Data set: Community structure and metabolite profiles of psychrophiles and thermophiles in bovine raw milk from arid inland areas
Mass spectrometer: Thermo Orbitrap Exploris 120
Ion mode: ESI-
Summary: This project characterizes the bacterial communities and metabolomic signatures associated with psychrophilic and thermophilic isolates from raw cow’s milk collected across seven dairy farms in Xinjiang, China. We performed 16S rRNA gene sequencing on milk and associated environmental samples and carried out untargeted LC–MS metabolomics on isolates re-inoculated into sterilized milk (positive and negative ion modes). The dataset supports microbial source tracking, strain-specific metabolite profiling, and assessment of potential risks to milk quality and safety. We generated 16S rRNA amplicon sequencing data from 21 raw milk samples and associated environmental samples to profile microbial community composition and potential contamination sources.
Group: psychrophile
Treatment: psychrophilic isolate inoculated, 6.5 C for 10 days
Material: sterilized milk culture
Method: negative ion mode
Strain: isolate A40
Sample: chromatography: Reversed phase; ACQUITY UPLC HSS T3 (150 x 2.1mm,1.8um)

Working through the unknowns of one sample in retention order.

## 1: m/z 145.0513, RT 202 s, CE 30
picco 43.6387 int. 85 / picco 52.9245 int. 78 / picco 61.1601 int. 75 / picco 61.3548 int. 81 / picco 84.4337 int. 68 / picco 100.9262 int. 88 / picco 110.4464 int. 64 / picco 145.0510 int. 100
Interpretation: Composition C6H9O4-; not identified further. This scan alone may not settle the call. Much of the strong signal is not assigned to this ion. The spectrum may be mixed.

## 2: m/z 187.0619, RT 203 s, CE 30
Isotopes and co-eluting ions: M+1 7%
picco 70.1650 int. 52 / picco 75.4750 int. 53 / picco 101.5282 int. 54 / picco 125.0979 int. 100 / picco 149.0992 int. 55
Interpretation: Ion formula probably C8H11O5-. This scan alone may not settle the call. Much of the strong signal is not assigned to this ion.

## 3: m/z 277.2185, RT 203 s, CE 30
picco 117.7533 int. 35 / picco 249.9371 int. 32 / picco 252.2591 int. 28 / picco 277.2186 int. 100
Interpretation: Ion formula probably C18H29O2-. This scan alone may not settle the call. The spectrum may be mixed.

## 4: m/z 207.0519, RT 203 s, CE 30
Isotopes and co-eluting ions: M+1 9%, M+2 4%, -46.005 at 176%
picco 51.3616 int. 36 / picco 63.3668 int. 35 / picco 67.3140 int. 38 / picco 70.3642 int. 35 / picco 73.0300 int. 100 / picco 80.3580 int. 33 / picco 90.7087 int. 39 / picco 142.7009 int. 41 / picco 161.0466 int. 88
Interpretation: Precursor loses CH2O2 to 161.0466. Fragment formulas: 161.0466 C6H9O5-, 73.0300 C3H5O2-. Composition C7H11O7-; not identified further. Much of the strong signal is not assigned to this ion.

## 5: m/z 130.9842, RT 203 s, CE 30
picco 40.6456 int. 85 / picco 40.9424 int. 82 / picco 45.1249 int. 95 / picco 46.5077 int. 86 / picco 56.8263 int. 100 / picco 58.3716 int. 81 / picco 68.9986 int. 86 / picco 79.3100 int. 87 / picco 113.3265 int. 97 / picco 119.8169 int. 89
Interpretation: Probably not a sample metabolite as such: magnesium adduct ion, MgC2H3O5-. This scan alone may not settle the call. Estimated probability 0.78. The spectrum may be mixed.

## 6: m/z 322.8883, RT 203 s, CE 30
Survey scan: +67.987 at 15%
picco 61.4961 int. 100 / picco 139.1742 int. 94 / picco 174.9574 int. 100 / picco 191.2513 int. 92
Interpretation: Likely inorganic or metal-containing ion. This scan alone may not settle the call. Estimated probability 0.78.

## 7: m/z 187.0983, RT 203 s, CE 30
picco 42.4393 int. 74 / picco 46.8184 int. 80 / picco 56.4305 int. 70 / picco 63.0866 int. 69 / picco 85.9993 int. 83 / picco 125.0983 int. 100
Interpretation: Ion C9H15O4-, likely [M-H]- of C9H16O4; structure open. Much of the strong signal is not assigned to this ion. The spectrum may be mixed.

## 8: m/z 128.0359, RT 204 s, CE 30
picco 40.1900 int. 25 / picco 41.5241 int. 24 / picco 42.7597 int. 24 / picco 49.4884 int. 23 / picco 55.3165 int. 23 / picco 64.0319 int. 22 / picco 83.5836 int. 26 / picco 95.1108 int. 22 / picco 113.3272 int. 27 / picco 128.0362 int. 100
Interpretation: Composition C5H6NO3-; not identified further. This scan alone may not settle the call. Much of the strong signal is not assigned to this ion.

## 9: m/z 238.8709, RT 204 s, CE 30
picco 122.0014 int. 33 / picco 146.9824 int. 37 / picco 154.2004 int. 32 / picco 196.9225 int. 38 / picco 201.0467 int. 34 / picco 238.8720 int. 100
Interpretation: Likely inorganic or metal-containing ion. This scan alone may not settle the call. Estimated probability 0.78. The spectrum may be mixed.

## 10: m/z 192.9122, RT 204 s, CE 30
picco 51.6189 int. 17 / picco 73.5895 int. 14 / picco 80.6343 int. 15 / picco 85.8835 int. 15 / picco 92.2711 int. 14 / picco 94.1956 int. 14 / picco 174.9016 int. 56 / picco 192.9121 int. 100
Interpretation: Likely inorganic or metal-containing ion. This scan alone may not settle the call. Estimated probability 0.78.

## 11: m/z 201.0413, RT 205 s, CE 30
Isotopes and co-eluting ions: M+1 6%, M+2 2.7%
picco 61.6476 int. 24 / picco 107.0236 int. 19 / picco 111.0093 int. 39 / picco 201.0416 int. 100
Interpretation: Composition C8H9O6-; not identified further. This scan alone may not settle the call.

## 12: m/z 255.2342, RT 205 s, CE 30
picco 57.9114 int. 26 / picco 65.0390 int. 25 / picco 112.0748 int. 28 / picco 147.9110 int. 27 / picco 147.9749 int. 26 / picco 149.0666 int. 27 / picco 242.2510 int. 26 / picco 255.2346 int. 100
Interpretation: Ion formula probably C16H31O2-. This scan alone may not settle the call. Much of the strong signal is not assigned to this ion. The spectrum may be mixed.

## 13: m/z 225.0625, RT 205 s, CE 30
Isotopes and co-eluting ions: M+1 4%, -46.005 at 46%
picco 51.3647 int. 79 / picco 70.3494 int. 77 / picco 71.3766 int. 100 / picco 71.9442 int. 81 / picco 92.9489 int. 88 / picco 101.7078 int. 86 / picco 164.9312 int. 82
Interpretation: Ion formula probably C7H13O8-. Much of the strong signal is not assigned to this ion.

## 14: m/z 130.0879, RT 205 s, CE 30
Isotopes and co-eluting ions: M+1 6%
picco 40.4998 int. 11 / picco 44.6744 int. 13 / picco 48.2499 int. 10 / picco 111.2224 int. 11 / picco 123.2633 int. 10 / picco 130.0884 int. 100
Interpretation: Composition C6H12NO2-; not identified further. This scan alone may not settle the call.

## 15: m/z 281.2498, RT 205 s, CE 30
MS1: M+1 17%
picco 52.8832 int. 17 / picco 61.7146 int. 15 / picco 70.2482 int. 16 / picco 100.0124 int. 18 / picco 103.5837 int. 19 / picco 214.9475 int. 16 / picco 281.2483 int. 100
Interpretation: Composition C18H33O2-; not identified further. This scan alone may not settle the call. Much of the strong signal is not assigned to this ion.

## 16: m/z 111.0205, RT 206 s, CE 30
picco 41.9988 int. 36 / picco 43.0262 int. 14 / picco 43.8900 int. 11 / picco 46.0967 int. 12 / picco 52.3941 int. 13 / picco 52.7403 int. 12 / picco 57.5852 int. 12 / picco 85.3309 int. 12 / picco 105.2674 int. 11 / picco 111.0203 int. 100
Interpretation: Composition C4H3N2O2-; not identified further.

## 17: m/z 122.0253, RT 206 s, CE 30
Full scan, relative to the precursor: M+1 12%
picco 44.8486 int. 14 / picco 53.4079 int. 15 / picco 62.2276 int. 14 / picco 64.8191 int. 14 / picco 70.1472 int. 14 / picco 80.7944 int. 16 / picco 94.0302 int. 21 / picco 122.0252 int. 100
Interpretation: Precursor loses CO to 94.0302. Composition C6H4NO2-; not identified further. This scan alone may not settle the call.

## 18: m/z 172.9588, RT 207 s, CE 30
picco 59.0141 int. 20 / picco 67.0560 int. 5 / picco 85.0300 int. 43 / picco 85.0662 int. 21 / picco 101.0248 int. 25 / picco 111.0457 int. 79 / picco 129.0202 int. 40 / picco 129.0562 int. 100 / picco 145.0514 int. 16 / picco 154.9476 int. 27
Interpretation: No annotation. The spectrum may be mixed.

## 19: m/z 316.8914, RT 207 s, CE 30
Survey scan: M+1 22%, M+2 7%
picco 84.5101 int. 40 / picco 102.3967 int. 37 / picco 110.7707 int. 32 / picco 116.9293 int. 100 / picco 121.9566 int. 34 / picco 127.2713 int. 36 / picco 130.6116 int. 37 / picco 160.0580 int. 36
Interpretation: Likely inorganic or metal-containing ion. This scan alone may not settle the call. Estimated probability 0.78.

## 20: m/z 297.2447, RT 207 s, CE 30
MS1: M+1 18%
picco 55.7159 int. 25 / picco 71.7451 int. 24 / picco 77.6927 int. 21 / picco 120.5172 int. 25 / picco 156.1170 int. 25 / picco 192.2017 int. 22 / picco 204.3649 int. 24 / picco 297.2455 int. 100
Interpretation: Ion formula probably C18H33O3-. This scan alone may not settle the call. Much of the strong signal is not assigned to this ion.

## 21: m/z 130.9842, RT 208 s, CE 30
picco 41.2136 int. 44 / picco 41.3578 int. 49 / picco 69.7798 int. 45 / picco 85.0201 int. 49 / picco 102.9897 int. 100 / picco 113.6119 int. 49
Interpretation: Probably not a sample metabolite as such: magnesium adduct ion, MgC2H3O5-. This scan alone may not settle the call. Estimated probability 0.78. The spectrum may be mixed.

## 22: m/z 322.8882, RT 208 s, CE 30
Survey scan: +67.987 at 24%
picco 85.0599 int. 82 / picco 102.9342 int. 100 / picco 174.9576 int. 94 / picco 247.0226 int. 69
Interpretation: Likely inorganic or metal-containing ion. This scan alone may not settle the call. Estimated probability 0.78.

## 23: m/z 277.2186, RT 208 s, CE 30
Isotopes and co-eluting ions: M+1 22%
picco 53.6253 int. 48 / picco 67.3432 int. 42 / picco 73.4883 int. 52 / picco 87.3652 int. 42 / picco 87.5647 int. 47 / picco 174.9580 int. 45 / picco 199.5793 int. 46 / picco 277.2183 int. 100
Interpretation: Ion formula probably C18H29O2-. This scan alone may not settle the call. Much of the strong signal is not assigned to this ion.

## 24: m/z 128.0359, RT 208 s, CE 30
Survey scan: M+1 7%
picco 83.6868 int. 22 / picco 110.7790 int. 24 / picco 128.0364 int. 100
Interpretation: Composition C5H6NO3-; not identified further. This scan alone may not settle the call.

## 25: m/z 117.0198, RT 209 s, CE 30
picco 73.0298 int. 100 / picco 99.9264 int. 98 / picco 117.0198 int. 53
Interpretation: Precursor loses CO2 to 73.0298. [M-H]- of C4H6O4, probably Succinic acid, O=C(O)CCC(=O)O. Estimated probability 0.75. The spectrum may be mixed.
Chance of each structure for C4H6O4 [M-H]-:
Succinic acid, O=C(O)CCC(=O)O 75%
not listed 25%

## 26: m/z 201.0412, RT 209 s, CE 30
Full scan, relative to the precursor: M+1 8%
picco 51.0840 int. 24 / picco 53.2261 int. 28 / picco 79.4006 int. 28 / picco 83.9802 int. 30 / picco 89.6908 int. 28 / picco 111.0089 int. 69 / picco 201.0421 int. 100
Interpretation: Ion C8H9O6-, likely [M-H]- of C8H10O6; structure open.

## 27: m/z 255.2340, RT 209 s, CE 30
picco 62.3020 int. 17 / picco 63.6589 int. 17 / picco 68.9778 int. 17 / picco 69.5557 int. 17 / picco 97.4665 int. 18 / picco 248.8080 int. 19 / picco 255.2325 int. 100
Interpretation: Composition C16H31O2-; not identified further. This scan alone may not settle the call. Much of the strong signal is not assigned to this ion. The spectrum may be mixed.

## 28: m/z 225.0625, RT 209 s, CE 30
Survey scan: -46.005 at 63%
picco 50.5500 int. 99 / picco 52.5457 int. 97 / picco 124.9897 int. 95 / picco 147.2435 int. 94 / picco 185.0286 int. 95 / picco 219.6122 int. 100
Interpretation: Composition C7H13O8-; not identified further. This scan alone may not settle the call. Much of the strong signal is not assigned to this ion.

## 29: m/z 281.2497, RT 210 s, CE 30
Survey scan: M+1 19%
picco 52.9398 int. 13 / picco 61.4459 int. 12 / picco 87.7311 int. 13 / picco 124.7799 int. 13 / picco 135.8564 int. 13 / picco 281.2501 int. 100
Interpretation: Ion formula probably C18H33O2-. This scan alone may not settle the call.

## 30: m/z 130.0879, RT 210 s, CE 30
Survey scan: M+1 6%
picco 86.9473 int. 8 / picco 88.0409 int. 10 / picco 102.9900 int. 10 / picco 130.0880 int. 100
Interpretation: Precursor loses C3H6 to 88.0409. Ion C6H12NO2-, likely [M-H]- of C6H13NO2; structure open.
